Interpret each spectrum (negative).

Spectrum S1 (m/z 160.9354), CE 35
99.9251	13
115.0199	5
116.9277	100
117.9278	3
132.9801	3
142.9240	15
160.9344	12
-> Reads as inorganic or metal-containing ion. Estimated probability 0.80. RT = 143 s

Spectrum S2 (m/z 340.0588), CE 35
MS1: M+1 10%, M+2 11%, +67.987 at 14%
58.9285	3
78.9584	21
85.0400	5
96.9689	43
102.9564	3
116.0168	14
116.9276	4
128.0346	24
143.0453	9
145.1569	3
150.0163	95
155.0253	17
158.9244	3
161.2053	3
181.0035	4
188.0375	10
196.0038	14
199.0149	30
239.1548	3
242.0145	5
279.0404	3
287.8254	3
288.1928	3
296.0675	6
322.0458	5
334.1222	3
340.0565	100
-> Tentatively NC(CSCN1C(=O)CCC1C(=O)O)C(=O)NCC(=O)O or a related isomer (C11H17N3O6S, [M+Na-2H]-). Class: Carboxylic acids and derivatives. Another ion of the same compound would help confirm this. Estimated probability 0.51. RT = 143 s.
Fragment ions: 85.0400 = C3H5N2O-; 116.0168 = C4H6NOS-; 128.0346 = C5H6NO3-; 143.0453 = C5H7N2O3- loss of C6H8NNaO3S; 150.0163 = C5H5NNaO3- loss of C6H10N2O3S; 155.0253 = C4H8N2NaOS- loss of C7H7NO5; 181.0035 = C5H6N2NaO2S- loss of C6H9NO4; 188.0375 = C7H10NO3S- loss of C4H5N2NaO3; 196.0038 = C6H7NNaO3S- loss of C5H8N2O3; 199.0149 = C5H8N2NaO3S- loss of C6H7NO3; 296.0675 = C10H15N3NaO4S- loss of CO2; 322.0458 = C11H13N3NaO5S- loss of H2O; 340.0565 = C11H15N3NaO6S- precursor

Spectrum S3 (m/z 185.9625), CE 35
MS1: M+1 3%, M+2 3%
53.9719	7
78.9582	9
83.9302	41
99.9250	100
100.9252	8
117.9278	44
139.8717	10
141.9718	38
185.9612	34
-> Reads as inorganic or metal-containing ion. Estimated probability 0.80. RT = 143 s

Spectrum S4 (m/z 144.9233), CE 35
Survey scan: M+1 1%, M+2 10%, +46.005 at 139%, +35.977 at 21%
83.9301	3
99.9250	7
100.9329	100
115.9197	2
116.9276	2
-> Reads as inorganic or metal-containing ion. Estimated probability 0.80. RT = 143 s

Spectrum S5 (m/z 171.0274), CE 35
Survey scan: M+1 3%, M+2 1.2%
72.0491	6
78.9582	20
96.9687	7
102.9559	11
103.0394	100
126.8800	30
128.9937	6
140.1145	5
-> C5H8NaO5-; most likely C4H8O3 as [M-H+HCOONa]-. No structure assigned. Another ion of the same compound would help confirm this. Estimated probability 0.74. RT = 143 s.
Fragment ions: 103.0394 = C4H7O3- loss of CHNaO2

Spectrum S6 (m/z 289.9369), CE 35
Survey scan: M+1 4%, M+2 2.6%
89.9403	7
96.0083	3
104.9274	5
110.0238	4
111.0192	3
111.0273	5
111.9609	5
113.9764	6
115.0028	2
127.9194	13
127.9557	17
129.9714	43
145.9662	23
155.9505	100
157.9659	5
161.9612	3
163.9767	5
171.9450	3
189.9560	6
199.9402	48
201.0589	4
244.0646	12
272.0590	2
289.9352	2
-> Reads as inorganic or metal-containing ion. Estimated probability 0.80. RT = 143 s

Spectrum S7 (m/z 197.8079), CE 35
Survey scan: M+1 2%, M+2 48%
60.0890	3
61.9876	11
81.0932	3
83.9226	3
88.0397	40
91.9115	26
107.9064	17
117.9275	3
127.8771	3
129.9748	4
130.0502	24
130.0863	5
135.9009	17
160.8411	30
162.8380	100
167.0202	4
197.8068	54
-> Reads as inorganic or metal-containing ion. Estimated probability 0.80. RT = 143 s

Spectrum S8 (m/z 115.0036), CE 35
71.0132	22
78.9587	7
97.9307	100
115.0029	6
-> Best ion formula, uncertain: C4H3O4-. The spectrum may be mixed. RT = 143 s

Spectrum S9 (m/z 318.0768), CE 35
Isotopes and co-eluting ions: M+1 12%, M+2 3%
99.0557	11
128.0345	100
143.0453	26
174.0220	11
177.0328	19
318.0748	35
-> Tentatively NC(CSCN1C(=O)CCC1C(=O)O)C(=O)NCC(=O)O or a related isomer (C11H17N3O6S, [M-H]-). Class: Carboxylic acids and derivatives. Estimated probability 0.57. RT = 144 s.
Fragment ions: 99.0557 = C4H7N2O-; 128.0345 = C5H6NO3- loss of C6H10N2O3S; 143.0453 = C5H7N2O3- loss of C6H9NO3S; 174.0220 = C6H8NO3S- loss of C5H8N2O3; 177.0328 = C5H9N2O3S- loss of C6H7NO3; 318.0748 = C11H16N3O6S- precursor
Candidates for C11H17N3O6S [M-H]-, with the chance of each: NC(CSCN1C(=O)CCC1C(=O)O)C(=O)NCC(=O)O: 0.57; none of these: 0.43

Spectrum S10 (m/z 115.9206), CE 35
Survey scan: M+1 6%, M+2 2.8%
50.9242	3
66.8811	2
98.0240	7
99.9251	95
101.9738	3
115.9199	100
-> Reads as inorganic or metal-containing ion. Estimated probability 0.65. RT = 144 s

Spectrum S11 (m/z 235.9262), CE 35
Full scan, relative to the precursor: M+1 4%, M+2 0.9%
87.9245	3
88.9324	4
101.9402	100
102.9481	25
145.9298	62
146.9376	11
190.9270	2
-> Reads as inorganic or metal-containing ion. Estimated probability 0.80. RT = 144 s

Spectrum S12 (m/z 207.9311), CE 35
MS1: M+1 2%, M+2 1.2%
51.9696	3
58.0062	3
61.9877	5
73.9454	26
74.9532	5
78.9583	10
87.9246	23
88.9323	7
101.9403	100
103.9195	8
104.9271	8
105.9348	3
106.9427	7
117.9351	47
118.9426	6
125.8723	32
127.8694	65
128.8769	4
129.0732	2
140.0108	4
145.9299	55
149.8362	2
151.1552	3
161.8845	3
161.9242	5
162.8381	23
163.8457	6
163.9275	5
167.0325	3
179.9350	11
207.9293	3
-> Reads as inorganic or metal-containing ion. Estimated probability 0.80. RT = 145 s

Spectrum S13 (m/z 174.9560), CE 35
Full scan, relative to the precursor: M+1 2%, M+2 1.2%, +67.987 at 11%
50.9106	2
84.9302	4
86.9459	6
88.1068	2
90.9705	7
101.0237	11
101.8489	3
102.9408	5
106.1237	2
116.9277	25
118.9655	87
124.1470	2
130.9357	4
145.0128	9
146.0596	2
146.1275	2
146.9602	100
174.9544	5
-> Likely calcium adduct ion: CaC3H3O6-. Estimated probability 0.89. RT = 145 s

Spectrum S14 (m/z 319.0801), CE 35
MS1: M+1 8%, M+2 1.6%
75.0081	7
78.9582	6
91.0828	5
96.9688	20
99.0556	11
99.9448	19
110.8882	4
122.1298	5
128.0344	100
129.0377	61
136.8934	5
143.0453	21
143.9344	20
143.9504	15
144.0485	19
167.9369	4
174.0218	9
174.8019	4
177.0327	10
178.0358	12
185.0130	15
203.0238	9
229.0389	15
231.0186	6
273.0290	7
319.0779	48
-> Tentatively NC(CSCN1C(=O)CCC1C(=O)O)C(=O)NCC(=O)O or a related isomer (C11H17N3O6S, [M-H]-). Class: Carboxylic acids and derivatives. What was isolated is the M+1 isotope of that ion. Estimated probability 0.52. RT = 145 s

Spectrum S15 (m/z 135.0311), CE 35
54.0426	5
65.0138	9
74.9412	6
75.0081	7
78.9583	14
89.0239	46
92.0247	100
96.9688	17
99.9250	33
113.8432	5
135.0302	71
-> Composition C5H3N4O-; not identified further. The spectrum may be mixed. RT = 145 s

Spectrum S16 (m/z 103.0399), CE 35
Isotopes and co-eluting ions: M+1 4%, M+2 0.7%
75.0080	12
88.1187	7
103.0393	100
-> C4H7O3-; most likely C4H8O3 as [M-H]-. No structure assigned. This scan alone may not settle the call. Estimated probability 0.78. RT = 146 s.
Fragment ions: 75.0080 = C2H3O3- loss of C2H4; 103.0393 = C4H7O3- precursor
Candidates for C4H8O3 [M-H]-, with the chance of each: 2-ethyloxirane-2,3-diol, CCC1(O)OC1O: 0.30; 3-Hydroxyisobutyric acid, CC(CO)C(=O)O: 0.11; 2-(hydroxymethyl)oxetan-2-ol, OCC1(O)CCO1: 0.10; oxolane-2,3-diol, OC1CCOC1O: 0.04; none of these: 0.45

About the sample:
Organism: Homo sapiens
Acquired on: Thermo Fusion Tribrid Orbitrap
Study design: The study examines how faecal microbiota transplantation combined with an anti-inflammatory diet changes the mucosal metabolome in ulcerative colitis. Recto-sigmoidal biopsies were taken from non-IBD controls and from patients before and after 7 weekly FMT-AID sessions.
Material: colon biopsy
Treatment: none (non-IBD control)
Clinical group: non-IBD control
Sample: chromatography: Reversed phase; ACQUITY UPLC CSH C18 (100 x 1 mm, 1.7 um); sample source: Biopsy
Project: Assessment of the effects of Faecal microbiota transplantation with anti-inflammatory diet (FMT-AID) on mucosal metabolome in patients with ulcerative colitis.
